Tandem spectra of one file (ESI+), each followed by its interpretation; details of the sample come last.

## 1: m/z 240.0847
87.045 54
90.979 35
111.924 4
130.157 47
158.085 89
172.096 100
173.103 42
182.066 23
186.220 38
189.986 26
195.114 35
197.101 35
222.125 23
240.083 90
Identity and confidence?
Best ion formula, uncertain: C9H15NNaO5+. Another ion of the same compound would help confirm this. RT 9.5 min.

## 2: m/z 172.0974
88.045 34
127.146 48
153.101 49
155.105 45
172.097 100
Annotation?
Best ion formula, uncertain: C8H14NO3+. This scan alone may not settle the call. RT 9.5 min.

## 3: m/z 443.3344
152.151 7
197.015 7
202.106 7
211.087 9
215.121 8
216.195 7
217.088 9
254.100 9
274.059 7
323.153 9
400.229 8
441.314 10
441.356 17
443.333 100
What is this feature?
Unassigned. RT 9.5 min.

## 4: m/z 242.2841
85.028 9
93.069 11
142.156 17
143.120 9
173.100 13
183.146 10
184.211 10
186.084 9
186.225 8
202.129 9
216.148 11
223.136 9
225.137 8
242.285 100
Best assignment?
Best ion formula, uncertain: C16H36N+. RT 9.5 min.

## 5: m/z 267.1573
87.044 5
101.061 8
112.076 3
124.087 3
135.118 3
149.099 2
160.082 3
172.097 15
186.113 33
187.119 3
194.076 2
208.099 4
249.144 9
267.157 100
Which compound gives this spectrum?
Best ion formula, uncertain: C15H23O4+. The call may need more than this one scan. RT 9.5 min.

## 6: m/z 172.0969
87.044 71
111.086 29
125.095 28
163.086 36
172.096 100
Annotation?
Composition C8H14NO3+; not identified further. RT 9.5 min.

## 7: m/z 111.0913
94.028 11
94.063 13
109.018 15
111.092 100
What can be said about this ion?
Best ion formula, uncertain: C6H11N2+. RT 9.6 min.

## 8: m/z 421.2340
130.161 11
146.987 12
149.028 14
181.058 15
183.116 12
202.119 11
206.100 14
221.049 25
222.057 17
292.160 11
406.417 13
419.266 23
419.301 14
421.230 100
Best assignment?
Best ion formula, uncertain: C18H39NaO7P+. This scan alone may not settle the call. RT 9.6 min.

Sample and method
Species: Homo sapiens
Acquired on: maXis
Material: house wall surface swab
Data set: Amazon urbanization skin and environmental samples
MassIVE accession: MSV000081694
